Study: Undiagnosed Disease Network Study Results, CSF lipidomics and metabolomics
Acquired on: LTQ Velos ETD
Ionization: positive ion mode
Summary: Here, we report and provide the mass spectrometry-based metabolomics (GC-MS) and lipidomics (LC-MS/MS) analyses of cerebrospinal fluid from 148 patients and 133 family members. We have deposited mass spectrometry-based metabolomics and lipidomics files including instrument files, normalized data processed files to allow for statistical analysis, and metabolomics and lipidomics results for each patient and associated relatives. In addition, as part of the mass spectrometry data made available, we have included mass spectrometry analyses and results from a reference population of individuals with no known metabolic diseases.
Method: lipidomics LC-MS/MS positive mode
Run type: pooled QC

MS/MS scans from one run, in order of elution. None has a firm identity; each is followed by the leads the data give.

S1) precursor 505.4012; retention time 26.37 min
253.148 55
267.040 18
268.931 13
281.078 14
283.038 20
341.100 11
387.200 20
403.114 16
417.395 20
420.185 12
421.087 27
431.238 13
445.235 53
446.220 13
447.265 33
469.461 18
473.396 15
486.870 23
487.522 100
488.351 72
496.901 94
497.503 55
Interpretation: Tentative composition C30H53N2O4+. A better scan would help confirm this.

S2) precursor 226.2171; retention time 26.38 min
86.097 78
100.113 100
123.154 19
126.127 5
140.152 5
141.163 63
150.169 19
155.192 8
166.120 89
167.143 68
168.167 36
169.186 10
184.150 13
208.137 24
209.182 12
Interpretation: Tentative composition C14H28NO+.

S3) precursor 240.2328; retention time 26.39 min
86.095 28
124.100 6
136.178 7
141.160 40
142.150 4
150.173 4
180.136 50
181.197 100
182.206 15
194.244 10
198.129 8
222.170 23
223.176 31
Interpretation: Tentative composition C15H30NO+.

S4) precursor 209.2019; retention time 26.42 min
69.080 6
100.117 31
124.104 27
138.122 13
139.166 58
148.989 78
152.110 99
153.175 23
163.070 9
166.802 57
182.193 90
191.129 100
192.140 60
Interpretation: Ion formula C13H25N2+; adduct and structure open. A better scan would help confirm this.

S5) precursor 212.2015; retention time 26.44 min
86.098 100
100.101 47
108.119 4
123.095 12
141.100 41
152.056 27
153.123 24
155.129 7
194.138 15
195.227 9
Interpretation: Tentative composition C13H26NO+.

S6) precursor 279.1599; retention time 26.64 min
149.024 100 C8H5O3+
279.156 5
Interpretation: Likely formula C16H22O4 ([M+H]+, ion C16H23O4+). Likely class: Benzene and substituted derivatives. (p = 0.78).
Ranked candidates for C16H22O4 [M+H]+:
Dibutyl phthalate, CCCCOC(=O)c1ccccc1C(=O)OCCCC (30%)
Diisobutyl phthalate, CC(C)COC(=O)c1ccccc1C(=O)OCC(C)C (7%)
Octyl hydrogen phthalate, CCCCCCCCOC(=O)c1ccccc1C(=O)O (7%)
other (56%)

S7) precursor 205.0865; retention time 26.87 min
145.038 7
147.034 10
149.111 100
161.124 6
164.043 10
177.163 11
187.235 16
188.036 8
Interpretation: Tentative composition C12H13O3+. A better scan would help confirm this. Some main peaks are unassigned, so the spectrum may be mixed.

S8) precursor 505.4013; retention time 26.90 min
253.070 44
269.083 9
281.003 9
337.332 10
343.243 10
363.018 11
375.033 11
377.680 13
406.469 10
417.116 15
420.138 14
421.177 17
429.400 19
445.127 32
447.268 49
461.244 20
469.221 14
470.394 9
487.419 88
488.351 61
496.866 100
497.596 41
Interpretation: Tentative composition C30H53N2O4+. A better scan would help confirm this.

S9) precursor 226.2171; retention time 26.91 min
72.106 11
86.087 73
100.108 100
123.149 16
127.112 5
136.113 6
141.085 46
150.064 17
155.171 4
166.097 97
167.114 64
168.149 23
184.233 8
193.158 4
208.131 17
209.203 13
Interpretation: Tentative composition C14H28NO+. A better scan would help confirm this.

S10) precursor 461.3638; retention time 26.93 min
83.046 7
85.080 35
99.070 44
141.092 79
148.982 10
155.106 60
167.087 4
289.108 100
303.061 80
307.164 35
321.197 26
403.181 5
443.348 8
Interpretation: Tentative composition C29H49O4+. Some main peaks are unassigned, so the spectrum may be mixed.

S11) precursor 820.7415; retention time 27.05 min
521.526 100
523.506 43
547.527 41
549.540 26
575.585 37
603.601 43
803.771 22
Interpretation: Ion formula C51H98NO6+; adduct and structure open. A better scan would help confirm this.

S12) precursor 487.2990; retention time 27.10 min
319.111 20 C17H20O4P+
375.174 100 C21H28O4P+
431.236 15 C25H36O4P+ (C4H8 lost)
Interpretation: [M+H]+ of C29H43O4P; best candidate, uncertain: CC(C)(C)c1cc2c(c(C(C)(C)C)c1)OP(=O)(O)Oc1c(cc(C(C)(C)C)cc1C(C)(C)C)C2. Likely class: Organic phosphoric acids and derivatives. (p = 0.54).
Ranked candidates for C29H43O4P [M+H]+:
CC(C)(C)c1cc2c(c(C(C)(C)C)c1)OP(=O)(O)Oc1c(cc(C(C)(C)C)cc1C(C)(C)C)C2 (54%)
CC(C)(C)c1ccc2c(C(C)(C)C)c1Cc1c(C(C)(C)C)ccc(c1C(C)(C)C)OP(=O)(O)O2 (4%)
COP1(=O)Oc2c(cc(C(C)(C)C)cc2C(C)(C)C)-c2cc(C(C)(C)C)cc(C(C)(C)C)c2O1 (4%)
CC(C)(C)c1cc2c(c(C(C)(C)C)c1)Cc1c(cc(C(C)(C)C)cc1C(C)(C)C)OP(=O)(O)O2 (4%)
other (34%)

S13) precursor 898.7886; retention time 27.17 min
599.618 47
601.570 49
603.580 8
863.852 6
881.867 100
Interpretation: Tentative composition C57H104NO6+. A better scan would help confirm this. Some main peaks are unassigned, so the spectrum may be mixed.

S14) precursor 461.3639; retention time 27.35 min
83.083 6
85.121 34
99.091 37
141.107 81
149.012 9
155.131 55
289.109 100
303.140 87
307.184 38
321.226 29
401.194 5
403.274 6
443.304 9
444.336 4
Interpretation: Ion formula C29H49O4+; adduct and structure open. A better scan would help confirm this. Some main peaks are unassigned, so the spectrum may be mixed.

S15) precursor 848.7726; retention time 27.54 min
549.528 100 C36H69O3+
551.471 33 C34H63O5+
575.517 82
577.483 29 C36H65O5+
603.513 34
831.757 21
Interpretation: Likely formula C53H98O6 ([M+NH4]+, ion C53H102NO6+). (p = 0.82)

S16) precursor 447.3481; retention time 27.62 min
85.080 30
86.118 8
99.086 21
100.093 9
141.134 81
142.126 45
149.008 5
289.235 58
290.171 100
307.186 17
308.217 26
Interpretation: Tentative composition C28H47O4+. A better scan would help confirm this. Some main peaks are unassigned, so the spectrum may be mixed.

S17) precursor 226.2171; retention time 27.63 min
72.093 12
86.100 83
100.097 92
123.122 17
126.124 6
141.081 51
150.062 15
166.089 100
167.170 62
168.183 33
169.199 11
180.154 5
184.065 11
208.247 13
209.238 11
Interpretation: Tentative composition C14H28NO+. A better scan would help confirm this.

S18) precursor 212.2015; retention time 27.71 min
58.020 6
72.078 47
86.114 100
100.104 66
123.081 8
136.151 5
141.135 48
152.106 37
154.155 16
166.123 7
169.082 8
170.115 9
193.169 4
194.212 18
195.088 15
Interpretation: Tentative composition C13H26NO+. A better scan would help confirm this. Some main peaks are unassigned, so the spectrum may be mixed.

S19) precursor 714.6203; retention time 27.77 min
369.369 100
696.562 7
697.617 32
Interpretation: Tentative composition C49H80NO2+. A better scan would help confirm this.

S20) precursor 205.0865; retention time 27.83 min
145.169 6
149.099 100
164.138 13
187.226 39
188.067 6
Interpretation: Tentative composition C12H13O3+. A better scan would help confirm this. Some main peaks are unassigned, so the spectrum may be mixed.

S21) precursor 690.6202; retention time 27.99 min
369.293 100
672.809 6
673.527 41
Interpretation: Tentative composition C47H80NO2+. A better scan would help confirm this. Some main peaks are unassigned, so the spectrum may be mixed.

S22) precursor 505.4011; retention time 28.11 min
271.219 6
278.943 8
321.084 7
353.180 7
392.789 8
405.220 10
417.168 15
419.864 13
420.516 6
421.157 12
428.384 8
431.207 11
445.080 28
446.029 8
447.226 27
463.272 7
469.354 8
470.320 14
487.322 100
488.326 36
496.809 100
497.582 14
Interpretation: Tentative composition C30H53N2O4+. A better scan would help confirm this.
